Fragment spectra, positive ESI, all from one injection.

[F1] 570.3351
184.072(100)[C5H15NO4P+]  104.106(52)[C5H14NO+]  86.097(22)[C5H12N+]  125.000(10)[C2H6O4P+]  60.082(5)  229.117(4)[C8H22O5P+]  123.078(4)  185.075(4)  83.048(3)  121.066(3)  95.085(3)  184.189(3)  325.112(3)  191.101(3)  97.074(3)  277.179(2)  133.102(2)  105.110(2)  93.068(2)  184.229(2)  155.102(2)  223.130(2)  166.057(2)  153.051(2)
Call: A weak lead: LPC 18:1;O3, C26H52NO10P, [M+H]+. A better scan would help confirm this. Retention 19.5 min.

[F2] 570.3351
184.072(100)[C5H15NO4P+]  104.107(72)[C5H14NO+]  86.097(17)[C5H12N+]  452.240(9)[C20H39NO8P+ (loss of C6H14O2)]  275.162(8)[C17H23O3+]  243.095(6)  97.078(5)  552.331(5)  183.080(5)[C13H11O+]  534.317(5)[C26H49NO8P+ (loss of 2 H2O)]  317.146(4)  184.184(4)  318.148(4)  225.084(3)  553.332(3)  119.086(3)  155.095(3)  185.077(3)  111.089(3)  359.144(3)  412.205(3)  105.110(3)  197.093(3)  319.177(3)  339.170(3)  261.098(3)  135.083(3)  217.158(3)  184.231(3)  217.104(3)  258.112(3)  287.127(2)  215.105(2)  93.069(2)  211.068(2)  59.063(2)
Call: A weak lead: LPC 18:1;O3, C26H52NO10P, [M+H]+. Retention 20.1 min.

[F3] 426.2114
229.121(100)[C15H17O2+ (loss of C6H15NO6)]  230.124(16)  247.132(11)[C15H19O3+ (loss of C6H13NO5)]  157.101(9)[C12H13+]  183.115(8)[C14H15+]  105.069(5)[C8H9+]  201.125(4)[C14H17O+]  137.059(4)  211.109(3)  131.084(3)  187.074(3)  123.044(3)  173.130(3)  155.085(2)  143.085(2)
Call: C21H32NO8+; most likely C21H28O8 as [M+NH4]+. No structure assigned. A better scan would help confirm this. Retention 19.7 min.

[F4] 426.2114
157.100(100)[C12H13+]  229.119(69)  123.043(62)[C7H7O2+]  256.166(49)  159.107(16)  173.132(13)[C13H17+]  161.059(12)[C10H9O2+]  183.118(12)  105.071(11)[C8H9+]  158.103(10)  187.086(10)  230.122(10)  67.053(10)[C5H7+]  201.123(10)  137.059(10)[C8H9O2+]  143.082(9)  131.085(9)[C10H11+]  229.182(8)  107.089(7)  142.078(6)  211.111(6)[C15H15O+]  123.096(6)  149.058(6)[C9H9O2+]  145.101(5)[C11H13+]  69.033(5)[C4H5O+]  185.127(5)  157.201(5)  124.047(5)  81.071(5)[C6H9+]  117.067(5)  118.078(5)  95.047(4)[C6H7O+]  214.101(4)  119.088(4)  111.085(4)  163.068(4)
Call: C21H32NO8+; most likely C21H28O8 as [M+NH4]+. No structure assigned. A better scan would help confirm this. Retention 19.6 min.

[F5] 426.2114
229.120(100)[C15H17O2+ (loss of C6H15NO6)]  157.101(58)[C12H13+]  256.168(32)[C17H22NO+ (loss of C4H10O7)]  247.129(21)  123.043(16)[C7H7O2+]  230.122(12)  274.177(9)[C17H24NO2+ (loss of C4H8O6)]  161.055(9)  137.059(6)[C8H9O2+]  159.113(6)  201.131(5)  187.075(5)[C12H11O2+]  173.133(4)  183.113(4)  145.096(4)  158.106(4)  97.078(4)  175.105(3)  105.067(3)  155.085(3)  211.109(3)  248.132(3)  395.205(3)  143.078(3)  145.064(3)  247.198(3)  121.095(3)  187.113(3)  177.124(3)  93.071(3)  149.056(3)  157.187(2)  133.099(2)  163.079(2)  181.110(2)  77.043(2)
Call: Ion formula C21H32NO8+; adduct and structure open. A better scan would help confirm this. Retention 19.5 min.

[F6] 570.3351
184.072(100)[C5H15NO4P+]  104.106(68)[C5H14NO+]  86.097(28)[C5H12N+]  125.001(9)  185.070(6)  60.083(4)  97.076(4)  119.082(4)  105.112(4)  107.085(3)  111.092(3)  69.070(3)  189.094(3)  184.204(3)  279.195(3)  187.110(3)  87.094(3)  137.096(3)  143.077(3)  181.077(3)  275.153(3)  317.136(2)  137.059(2)  177.112(2)  198.059(2)  379.154(2)  263.118(2)  59.059(2)  195.107(2)  109.100(2)  175.083(2)  275.077(2)  276.163(2)  95.087(2)
Call: A weak lead: LPC 18:1;O3, C26H52NO10P, [M+H]+. A better scan would help confirm this. Retention 19.5 min.

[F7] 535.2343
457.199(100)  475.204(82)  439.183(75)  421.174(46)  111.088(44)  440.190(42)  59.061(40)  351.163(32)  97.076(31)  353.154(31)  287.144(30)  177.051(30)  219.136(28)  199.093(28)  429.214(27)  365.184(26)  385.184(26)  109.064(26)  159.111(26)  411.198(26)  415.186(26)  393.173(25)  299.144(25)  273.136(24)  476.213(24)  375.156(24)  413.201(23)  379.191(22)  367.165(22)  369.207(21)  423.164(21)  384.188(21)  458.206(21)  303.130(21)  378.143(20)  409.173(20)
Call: By mass alone: 97.076 C5H9N2+, 59.061 C2H7N2+. Formula: undetermined. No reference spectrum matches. Retention 19.6 min.

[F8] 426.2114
229.121(100)[C15H17O2+ (loss of C6H15NO6)]  230.125(15)  247.130(11)[C15H19O3+ (loss of C6H13NO5)]  183.115(9)[C14H15+]  157.101(6)[C12H13+]  105.069(5)[C8H9+]  137.058(4)  143.084(4)  201.126(3)  187.082(3)  211.112(3)  173.128(3)  155.084(2)  248.135(2)
Call: C21H32NO8+; most likely C21H28O8 as [M+NH4]+. No structure assigned. A better scan would help confirm this. Retention 19.8 min.

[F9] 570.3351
104.107(100)[C5H14NO+]  184.071(100)[C5H15NO4P+]  570.336(60)[C26H53NO10P+ (precursor)]  552.324(37)[C26H51NO9P+ (loss of H2O)]  412.203(27)  534.311(20)  452.235(19)  277.182(15)[C20H23N+•]  553.328(13)  86.096(10)[C5H12N+]  535.319(9)  185.076(8)  111.089(8)  453.240(7)  97.077(6)  275.165(5)  229.120(5)  317.131(5)  516.309(5)[C26H47NO7P+ (loss of 3 H2O)]  243.130(5)  279.195(5)[C17H27O3+]  245.107(5)  413.210(4)  247.140(4)  278.173(4)[C16H24NO3+]  105.111(4)  184.158(4)  319.189(4)  177.087(3)  536.330(3)  258.111(3)  167.060(3)  537.298(3)  519.129(3)  201.108(3)  313.088(3)
Call: A weak lead: LPC 18:1;O3, C26H52NO10P, [M+H]+. Retention 19.5 min.

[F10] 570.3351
184.072(100)[C5H15NO4P+]  104.106(79)[C5H14NO+]  86.097(27)[C5H12N+]  124.999(14)[C2H6O4P+]  60.082(10)  111.090(9)  185.079(7)[C9H13O4+]  105.111(7)  184.172(5)  109.100(4)[C8H13+]  105.069(4)  93.070(3)  97.081(3)  59.061(3)  191.097(3)  151.073(3)  161.092(3)  271.126(3)  225.093(2)  137.054(2)  121.096(2)  184.227(2)  79.052(2)  163.101(2)  125.048(2)  155.082(2)  221.080(2)
Call: A weak lead: LPC 18:1;O3, C26H52NO10P, [M+H]+. A better scan would help confirm this. Retention 19.4 min.

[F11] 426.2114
229.120(100)[C15H17O2+ (loss of C6H15NO6)]  230.123(14)  247.132(11)[C15H19O3+ (loss of C6H13NO5)]  183.116(9)[C14H15+]  157.100(7)[C12H13+]  105.069(6)[C8H9+]  187.076(4)  137.059(3)  229.250(3)  173.130(3)  201.124(3)  143.084(3)  211.107(2)  119.085(2)
Call: C21H32NO8+; most likely C21H28O8 as [M+NH4]+. No structure assigned. A better scan would help confirm this. Retention 19.8 min.

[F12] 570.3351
104.107(100)[C5H14NO+]  184.073(87)  570.335(55)[C26H53NO10P+ (precursor)]  552.326(32)[C26H51NO9P+ (loss of H2O)]  412.207(28)[C17H35NO8P+ (loss of C9H18O2)]  534.315(20)[C26H49NO8P+ (loss of 2 H2O)]  452.238(20)[C20H39NO8P+ (loss of C6H14O2)]  275.155(18)  553.325(13)  111.092(10)  97.075(9)  243.102(8)[C15H15O3+]  317.153(8)  413.215(8)  217.121(7)[C14H17O2+]  247.127(7)  453.247(7)  535.318(6)  163.079(6)  227.106(6)[C15H15O2+]  183.076(5)[C6H16O4P+]  303.149(5)  177.056(5)  219.167(5)  311.120(5)  244.097(5)[C14H14NO3+]  105.109(5)  335.101(5)  177.084(5)  275.216(5)  305.185(5)[C15H30O4P+]  319.150(4)[C11H28O8P+]  117.072(4)  185.071(4)  291.120(4)  318.158(4)
Call: A weak lead: LPC 18:1;O3, C26H52NO10P, [M+H]+. A better scan would help confirm this. Retention 20.1 min.

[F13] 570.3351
104.106(100)[C5H14NO+]  184.073(81)[C5H15NO4P+]  570.335(58)[C26H53NO10P+ (precursor)]  552.326(37)[C26H51NO9P+ (loss of H2O)]  452.234(25)  275.158(22)  534.315(21)[C26H49NO8P+ (loss of 2 H2O)]  412.212(15)  105.112(13)  111.093(13)  243.098(12)  97.073(12)  317.138(11)  453.241(11)[C24H38O6P+ (loss of C2H15NO4)]  177.052(11)  535.323(10)  86.097(10)[C5H12N+]  319.161(8)  59.059(8)  183.081(7)  185.071(7)  516.316(7)  553.331(6)  333.160(6)  109.103(6)  189.121(6)  553.250(5)  184.155(5)  145.106(5)  231.142(4)  125.104(4)  184.199(4)  163.075(4)[C10H11O2+]  229.113(4)  207.096(4)  71.069(4)
Call: A weak lead: LPC 18:1;O3, C26H52NO10P, [M+H]+. A better scan would help confirm this. Retention 20.1 min.

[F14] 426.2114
157.099(100)[C12H13+]  123.044(50)[C7H7O2+]  256.169(32)[C17H22NO+ (loss of C4H10O7)]  142.077(30)[C11H10+•]  131.083(28)  229.124(26)  158.105(20)  91.054(17)[C7H7+]  183.113(16)  159.110(14)  105.069(13)[C8H9+]  93.069(12)[C7H9+]  145.099(11)[C11H13+]  201.124(11)  143.084(11)[C11H11+]  161.060(10)[C10H9O2+]  67.052(10)  79.053(9)[C6H7+]  117.068(9)[C9H9+]  55.054(9)[C4H7+]  137.057(8)  81.071(8)  168.089(8)  173.132(7)[C13H17+]  187.078(7)  97.076(7)  95.047(7)  144.083(7)  200.080(6)  119.048(6)[C8H7O+]  95.087(6)  149.059(6)[C9H9O2+]  141.065(6)  169.100(6)[C13H13+]  111.088(5)  188.086(5)
Call: Ion formula C21H32NO8+; adduct and structure open. A better scan would help confirm this. Retention 19.6 min.

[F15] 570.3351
184.072(100)[C5H15NO4P+]  104.107(78)[C5H14NO+]  570.334(48)[C26H53NO10P+ (precursor)]  552.330(35)[C26H51NO9P+ (loss of H2O)]  452.229(30)[C24H37O6P+•]  534.318(23)[C26H49NO8P+ (loss of 2 H2O)]  412.210(22)[C17H35NO8P+ (loss of C9H18O2)]  111.089(17)  277.177(13)[C17H25O3+]  553.334(10)  317.133(9)[C11H26O8P+]  279.186(9)  105.109(8)  59.061(8)  185.078(7)  97.071(7)  516.304(6)[C26H47NO7P+ (loss of 3 H2O)]  394.191(6)  509.230(6)  277.107(6)[C15H17O5+]  315.154(5)[C12H28O7P+]  119.084(5)[C9H11+]  109.097(5)  125.111(5)  413.211(4)  305.136(4)  535.316(4)  121.094(4)  302.180(4)  452.318(4)  534.461(4)  267.119(4)  215.103(4)  554.328(4)  552.458(4)  412.299(4)
Call: A weak lead: LPC 18:1;O3, C26H52NO10P, [M+H]+. A better scan would help confirm this. Retention 19.5 min.

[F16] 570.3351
184.071(100)[C5H15NO4P+]  104.107(82)[C5H14NO+]  275.154(11)  86.096(10)[C5H12N+]  97.077(9)  185.083(7)  552.325(5)[C26H51NO9P+ (loss of H2O)]  243.095(5)  163.072(5)  184.172(5)  111.094(5)  105.113(5)  412.204(5)[C17H35NO8P+ (loss of C9H18O2)]  125.001(4)  177.051(4)  95.084(4)  184.197(4)  125.097(3)  183.082(3)  452.239(3)  277.171(3)  201.079(3)  534.318(3)  287.140(3)  343.117(3)  319.138(3)  163.035(3)  186.076(3)  173.133(3)  213.086(3)  161.059(3)  235.089(3)  303.120(3)  249.144(3)  516.298(3)  243.142(3)
Call: A weak lead: LPC 18:1;O3, C26H52NO10P, [M+H]+. Retention 20.1 min.

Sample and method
Sample origin: Sarcandra hainanensis
Acquired on: 6520B Q-TOF LC/MS
Material: plant extract
Study: UPLC-MS/MS data of Sarcandra hainanensis extract
